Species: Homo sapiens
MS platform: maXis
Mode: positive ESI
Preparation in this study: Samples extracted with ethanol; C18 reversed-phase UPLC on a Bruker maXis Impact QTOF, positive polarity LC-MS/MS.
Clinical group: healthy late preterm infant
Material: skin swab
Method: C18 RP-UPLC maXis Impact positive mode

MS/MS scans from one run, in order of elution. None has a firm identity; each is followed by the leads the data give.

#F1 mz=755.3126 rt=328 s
161.097;1,165.091;1,195.115;5,
209.133;2 "C16H17+",211.149;2 "C16H19+",253.159;8,
254.163;2,313.182;9,314.180;2,
369.179;2,371.211;1,385.190;2,
386.184;1,389.209;1,395.189;3,
396.182;1,409.263;3,439.229;2,
455.196;3,515.228;4,516.220;2,
575.243;8 "C28H40NaO11+",576.257;3,577.247;1,
635.265;17,636.277;5,637.280;2,
695.289;41,696.297;16,697.301;5,
753.385;2,755.311;100 "precursor"
Ion formula probably C34H52NaO17+.

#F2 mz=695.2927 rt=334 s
169.103;5 "C13H13+",253.160;18 "C18H21O+",254.163;7,
307.096;13,337.110;10,338.114;5,
365.146;11,379.115;38,379.206;11,
380.122;10,381.152;7,381.215;5,
383.149;7,383.208;8 "C20H31O7+",395.191;7,
409.161;13 "C22H26NaO6+",409.260;9 "C23H37O6+",455.203;6 "C24H32NaO7+",
515.229;15,516.235;5,575.241;21 "C28H40NaO11+",
576.261;6,635.269;47,636.272;28,
637.276;5,693.341;5,693.418;7,
695.291;100 "precursor"
Likely formula C32H48O15 ([M+Na]+, ion C32H48NaO15+). A better scan would help confirm this.

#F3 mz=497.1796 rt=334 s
149.063;5,233.074;7,261.111;49,
262.114;6,277.066;7 "C12H14NaO6+",381.097;10 "C19H18NaO7+",
495.294;4,497.179;100 "precursor"
Likely formula C25H30O9 ([M+Na]+, ion C25H30NaO9+). Class: Benzene and substituted derivatives. A better scan would help confirm this.
